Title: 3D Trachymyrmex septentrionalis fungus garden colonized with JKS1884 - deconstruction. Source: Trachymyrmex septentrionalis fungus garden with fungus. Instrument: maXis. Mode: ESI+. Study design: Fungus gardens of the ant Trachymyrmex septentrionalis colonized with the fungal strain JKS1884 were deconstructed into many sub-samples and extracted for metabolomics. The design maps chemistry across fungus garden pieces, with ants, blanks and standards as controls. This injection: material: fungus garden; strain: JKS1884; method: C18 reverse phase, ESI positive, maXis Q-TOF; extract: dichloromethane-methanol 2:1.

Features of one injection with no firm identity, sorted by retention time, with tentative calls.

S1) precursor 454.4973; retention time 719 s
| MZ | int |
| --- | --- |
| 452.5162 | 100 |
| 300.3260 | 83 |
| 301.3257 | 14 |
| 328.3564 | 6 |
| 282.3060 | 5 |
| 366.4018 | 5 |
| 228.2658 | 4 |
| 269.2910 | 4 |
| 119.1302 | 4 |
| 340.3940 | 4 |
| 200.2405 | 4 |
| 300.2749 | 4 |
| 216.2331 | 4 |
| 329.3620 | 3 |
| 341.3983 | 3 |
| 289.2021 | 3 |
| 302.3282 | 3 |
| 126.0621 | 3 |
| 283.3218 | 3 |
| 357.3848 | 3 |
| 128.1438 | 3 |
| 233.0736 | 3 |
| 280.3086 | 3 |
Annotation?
Ion formula probably C30H64NO+.

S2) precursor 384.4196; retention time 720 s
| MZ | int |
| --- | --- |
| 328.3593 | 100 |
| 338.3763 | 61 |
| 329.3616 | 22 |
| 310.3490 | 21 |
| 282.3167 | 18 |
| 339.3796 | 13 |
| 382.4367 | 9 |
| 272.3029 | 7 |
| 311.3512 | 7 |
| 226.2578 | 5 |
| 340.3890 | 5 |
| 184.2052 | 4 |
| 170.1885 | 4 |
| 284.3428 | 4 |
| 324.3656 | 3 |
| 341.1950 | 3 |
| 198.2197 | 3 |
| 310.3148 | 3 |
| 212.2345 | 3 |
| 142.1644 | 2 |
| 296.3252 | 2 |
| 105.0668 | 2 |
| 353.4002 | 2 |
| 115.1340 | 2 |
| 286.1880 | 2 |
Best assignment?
Ion formula C25H54NO+; adduct and structure open. A better scan would help confirm this. Estimated probability 0.92.
Assigned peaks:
184.2052 C12H26N+
282.3167 C19H40N+ (loss of C6H14O)
328.3593 C21H46NO+ (loss of C4H8)

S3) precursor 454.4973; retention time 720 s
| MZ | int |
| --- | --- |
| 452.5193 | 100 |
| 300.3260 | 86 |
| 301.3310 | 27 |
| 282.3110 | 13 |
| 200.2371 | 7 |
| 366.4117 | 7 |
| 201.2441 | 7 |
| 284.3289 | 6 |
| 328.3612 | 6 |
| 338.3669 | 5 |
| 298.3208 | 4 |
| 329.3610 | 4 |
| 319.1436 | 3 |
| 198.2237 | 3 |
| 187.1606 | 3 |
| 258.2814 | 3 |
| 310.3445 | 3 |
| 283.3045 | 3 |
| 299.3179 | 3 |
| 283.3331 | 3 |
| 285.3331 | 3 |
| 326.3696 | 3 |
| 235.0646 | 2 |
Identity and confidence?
Ion formula probably C30H64NO+. A better scan would help confirm this.

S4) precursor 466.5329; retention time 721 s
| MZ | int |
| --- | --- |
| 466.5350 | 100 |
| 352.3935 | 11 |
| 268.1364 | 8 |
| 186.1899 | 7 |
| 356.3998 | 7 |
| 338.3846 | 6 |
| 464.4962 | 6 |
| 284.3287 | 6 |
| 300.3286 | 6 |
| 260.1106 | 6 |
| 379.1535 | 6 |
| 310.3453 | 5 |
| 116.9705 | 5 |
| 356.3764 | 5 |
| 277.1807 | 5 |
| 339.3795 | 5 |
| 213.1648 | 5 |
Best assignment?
Ion formula probably C32H68N+.

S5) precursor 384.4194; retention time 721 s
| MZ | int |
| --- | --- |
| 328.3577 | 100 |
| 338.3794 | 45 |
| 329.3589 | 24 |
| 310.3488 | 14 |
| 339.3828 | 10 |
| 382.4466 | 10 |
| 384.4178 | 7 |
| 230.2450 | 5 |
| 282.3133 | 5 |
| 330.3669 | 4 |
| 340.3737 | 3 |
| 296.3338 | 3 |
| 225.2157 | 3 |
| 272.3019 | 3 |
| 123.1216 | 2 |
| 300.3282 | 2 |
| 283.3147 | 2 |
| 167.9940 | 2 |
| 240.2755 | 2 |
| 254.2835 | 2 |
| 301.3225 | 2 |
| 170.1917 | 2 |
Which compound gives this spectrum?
Ion formula C25H54NO+; adduct and structure open. A better scan would help confirm this. Estimated probability 0.91.
Assigned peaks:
310.3488 C21H44N+ (loss of C4H10O)
328.3577 C21H46NO+ (loss of C4H8)
338.3794 C23H48N+ (loss of C2H6O)
384.4178 precursor

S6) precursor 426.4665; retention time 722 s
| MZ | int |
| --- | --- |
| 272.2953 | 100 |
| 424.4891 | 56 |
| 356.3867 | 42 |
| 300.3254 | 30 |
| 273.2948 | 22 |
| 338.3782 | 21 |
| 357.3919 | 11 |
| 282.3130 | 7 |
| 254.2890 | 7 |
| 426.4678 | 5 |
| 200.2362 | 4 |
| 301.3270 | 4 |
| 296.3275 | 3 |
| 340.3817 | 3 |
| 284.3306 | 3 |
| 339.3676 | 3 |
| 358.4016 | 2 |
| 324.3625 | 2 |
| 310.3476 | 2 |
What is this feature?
Ion formula C28H60NO+; adduct and structure open. A better scan would help confirm this. Estimated probability 0.92.
Assigned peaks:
272.2953 C17H38NO+ (loss of C11H22)
300.3254 C19H42NO+ (loss of C9H18)
338.3782 C23H48N+ (loss of C5H12O)
426.4678 precursor

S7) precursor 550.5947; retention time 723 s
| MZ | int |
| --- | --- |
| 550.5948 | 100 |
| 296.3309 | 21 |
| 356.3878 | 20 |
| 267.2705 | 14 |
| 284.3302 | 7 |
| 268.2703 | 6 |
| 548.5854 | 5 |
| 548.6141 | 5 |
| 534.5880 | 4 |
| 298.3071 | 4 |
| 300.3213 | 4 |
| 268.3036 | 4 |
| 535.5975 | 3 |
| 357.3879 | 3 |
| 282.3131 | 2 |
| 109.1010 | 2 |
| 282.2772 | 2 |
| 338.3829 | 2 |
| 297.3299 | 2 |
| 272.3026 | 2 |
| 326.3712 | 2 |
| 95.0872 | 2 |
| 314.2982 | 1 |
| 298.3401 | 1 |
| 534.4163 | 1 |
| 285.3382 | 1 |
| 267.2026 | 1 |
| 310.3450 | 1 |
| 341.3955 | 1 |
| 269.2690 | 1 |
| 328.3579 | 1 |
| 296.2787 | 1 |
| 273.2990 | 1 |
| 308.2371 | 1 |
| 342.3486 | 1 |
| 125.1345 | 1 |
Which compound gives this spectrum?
Ion formula probably C37H76NO+. A better scan would help confirm this.

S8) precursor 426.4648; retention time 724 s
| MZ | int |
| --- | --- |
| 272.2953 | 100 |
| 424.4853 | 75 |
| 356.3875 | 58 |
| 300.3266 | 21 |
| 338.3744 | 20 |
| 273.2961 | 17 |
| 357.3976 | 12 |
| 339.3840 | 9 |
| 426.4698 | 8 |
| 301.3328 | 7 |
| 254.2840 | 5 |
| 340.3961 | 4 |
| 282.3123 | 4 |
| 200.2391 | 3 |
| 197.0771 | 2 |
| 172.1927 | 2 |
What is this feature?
Ion formula probably C28H60NO+. A better scan would help confirm this. Estimated probability 0.89.
Assigned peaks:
254.2840 C17H36N+ (loss of C11H24O)
272.2953 C17H38NO+ (loss of C11H22)
300.3266 C19H42NO+ (loss of C9H18)
340.3961 C23H50N+ (loss of C5H10O)
356.3875 C23H50NO+ (loss of C5H10)
426.4698 precursor
